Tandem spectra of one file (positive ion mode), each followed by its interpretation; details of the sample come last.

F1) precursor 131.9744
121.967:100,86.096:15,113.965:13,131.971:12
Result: Reads as iron adduct ion (FeC2H6NO2+). This scan alone may not settle the call. Confidence 0.91. It comes off at 6.1 min.

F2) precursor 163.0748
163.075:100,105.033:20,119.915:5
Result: Composition C10H11O2+; not identified further. This scan alone may not settle the call. Confidence 0.90. It comes off at 6.1 min.
Ranked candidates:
- Allyl benzoate, C=CCOC(=O)c1ccccc1 as [M+H]+ 30%
- Benzoylacetone, CC(=O)CC(=O)c1ccccc1 as [M+H]+ 9%
- 3-hydroxypropyl benzoate, O=C(OCCCO)c1ccccc1 as [M+H-H2O]+ 5%
- not listed 56%
Peaks:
- 105.033 = C7H5O+ (loss of C3H6O)
- 163.075 = C10H11O2+ precursor

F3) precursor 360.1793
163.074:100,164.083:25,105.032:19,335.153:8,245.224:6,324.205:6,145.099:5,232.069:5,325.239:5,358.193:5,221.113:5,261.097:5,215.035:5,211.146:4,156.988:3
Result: [M+NH4]+ of C20H22O5; a weak lead is Di(propylene glycol) dibenzoate, CC(COCC(C)OC(=O)c1ccccc1)OC(=O)c1ccccc1 or something close to it. This scan alone may not settle the call. Confidence 0.60. It comes off at 6.2 min.
Ranked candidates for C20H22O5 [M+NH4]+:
- Di(propylene glycol) dibenzoate, CC(COCC(C)OC(=O)c1ccccc1)OC(=O)c1ccccc1 26%
- 2-(2-benzoyloxypropoxy)propyl benzoate, CC(COC(=O)c1ccccc1)OCC(C)OC(=O)c1ccccc1 9%
- 2-(1-benzoyloxypropan-2-yloxy)propyl benzoate, CC(COC(=O)c1ccccc1)OC(C)COC(=O)c1ccccc1 8%
- 3-(3-benzoyloxypropoxy)propyl benzoate, O=C(OCCCOCCCOC(=O)c1ccccc1)c1ccccc1 6%
- not listed 51%
Peaks:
- 105.032 = C7H5O+
- 163.074 = C10H11O2+
- 215.035 = C12H7O4+

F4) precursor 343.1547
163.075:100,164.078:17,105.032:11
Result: Tentatively Di(propylene glycol) dibenzoate, CC(COCC(C)OC(=O)c1ccccc1)OC(=O)c1ccccc1 (C20H22O5, [M+H]+). Confidence 0.61. It comes off at 6.2 min.
Ranked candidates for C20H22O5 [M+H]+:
- Di(propylene glycol) dibenzoate, CC(COCC(C)OC(=O)c1ccccc1)OC(=O)c1ccccc1 61%
- 2-(2-benzoyloxypropoxy)propyl benzoate, CC(COC(=O)c1ccccc1)OCC(C)OC(=O)c1ccccc1 11%
- 3-(3-benzoyloxypropoxy)propyl benzoate, O=C(OCCCOCCCOC(=O)c1ccccc1)c1ccccc1 10%
- 2-(1-benzoyloxypropan-2-yloxy)propyl benzoate, CC(COC(=O)c1ccccc1)OC(C)COC(=O)c1ccccc1 9%
- not listed 9%
Peaks:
- 105.032 = C7H5O+
- 163.075 = C10H11O2+

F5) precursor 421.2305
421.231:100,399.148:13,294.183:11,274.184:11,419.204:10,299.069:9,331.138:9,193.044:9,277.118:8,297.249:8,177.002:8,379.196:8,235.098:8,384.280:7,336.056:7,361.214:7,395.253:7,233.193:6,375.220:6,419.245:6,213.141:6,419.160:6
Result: Composition C18H39NaO7P+; not identified further. This scan alone may not settle the call. It comes off at 6.2 min.

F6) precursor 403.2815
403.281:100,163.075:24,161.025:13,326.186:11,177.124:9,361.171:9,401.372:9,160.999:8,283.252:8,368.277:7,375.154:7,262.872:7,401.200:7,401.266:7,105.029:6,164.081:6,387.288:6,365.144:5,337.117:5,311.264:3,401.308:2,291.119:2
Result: Tentative composition C23H40NaO4+. Another ion of the same compound would help confirm this. It comes off at 6.2 min.

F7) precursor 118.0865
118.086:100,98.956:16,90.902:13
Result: Tentative composition C5H12NO2+. This scan alone may not settle the call. It comes off at 6.2 min.

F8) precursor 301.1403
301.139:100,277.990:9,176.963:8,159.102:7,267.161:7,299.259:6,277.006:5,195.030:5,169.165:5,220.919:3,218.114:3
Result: Tentative composition C16H22NaO4+. This scan alone may not settle the call. It comes off at 6.3 min.

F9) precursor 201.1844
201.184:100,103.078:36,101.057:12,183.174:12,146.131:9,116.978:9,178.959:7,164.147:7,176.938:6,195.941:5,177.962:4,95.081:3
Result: C12H25O2+; most likely C12H24O2 as [M+H]+. No structure assigned. It comes off at 6.3 min.

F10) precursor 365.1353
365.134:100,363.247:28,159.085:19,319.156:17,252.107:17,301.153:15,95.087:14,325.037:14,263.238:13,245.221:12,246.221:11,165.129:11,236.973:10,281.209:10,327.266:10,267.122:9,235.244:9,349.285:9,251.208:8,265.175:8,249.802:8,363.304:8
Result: Tentative composition C20H22NaO5+. Another ion of the same compound would help confirm this. Much of the strong signal is not assigned to this ion. It comes off at 6.3 min.

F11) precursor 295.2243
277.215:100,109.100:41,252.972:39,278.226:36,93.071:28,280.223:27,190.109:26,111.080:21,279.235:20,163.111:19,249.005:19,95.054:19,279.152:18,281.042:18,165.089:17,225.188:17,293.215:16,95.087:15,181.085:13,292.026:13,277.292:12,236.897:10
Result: Composition C18H31O3+; not identified further. This scan alone may not settle the call. It comes off at 6.4 min.

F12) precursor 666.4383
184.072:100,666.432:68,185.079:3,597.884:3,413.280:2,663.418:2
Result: C33H65NO10P+; most likely C33H64NO10P as [M+H]+. No structure assigned. Confidence 0.88. It comes off at 6.4 min.
Peaks:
- 184.072 = C5H15NO4P+
- 666.432 = C33H65NO10P+ precursor

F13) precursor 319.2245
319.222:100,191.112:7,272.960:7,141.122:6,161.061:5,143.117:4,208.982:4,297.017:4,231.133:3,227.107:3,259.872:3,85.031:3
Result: Tentative composition C18H32NaO3+. This scan alone may not settle the call. It comes off at 6.4 min.

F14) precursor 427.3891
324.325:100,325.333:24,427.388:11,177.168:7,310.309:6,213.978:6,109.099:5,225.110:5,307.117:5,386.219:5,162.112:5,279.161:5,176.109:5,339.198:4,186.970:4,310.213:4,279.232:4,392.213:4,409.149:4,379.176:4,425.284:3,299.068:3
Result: C25H51N2O3+; most likely C25H50N2O3 as [M+H]+. No structure assigned. Confidence 0.79. It comes off at 6.4 min.
Ranked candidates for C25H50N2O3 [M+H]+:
- carboxymethyl-dimethyl-[3-(octadecanoylamino)propyl]azanium, CCCCCCCCCCCCCCCCCC(=O)NCCC[N+](C)(C)CC(=O)[O-] 24%
- CC(C)CCCCCCCCCCCCCCC(=O)NCCC[N+](C)(C)CC(=O)[O-] 5%
- not listed 71%
Peaks:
- 162.112 = C7H16NO3+
- 310.309 = C20H40NO+
- 324.325 = C21H42NO+
- 427.388 = C25H51N2O3+ precursor

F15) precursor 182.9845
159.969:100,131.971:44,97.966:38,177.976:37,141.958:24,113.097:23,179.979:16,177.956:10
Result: Reads as inorganic or metal-containing ion. Confidence 0.80. It comes off at 6.5 min.

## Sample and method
Mass spectrometer: maXis
Run details: run type: blank
Dataset: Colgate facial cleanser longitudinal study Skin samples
Keywords: Facial cleanser, skin, temporal
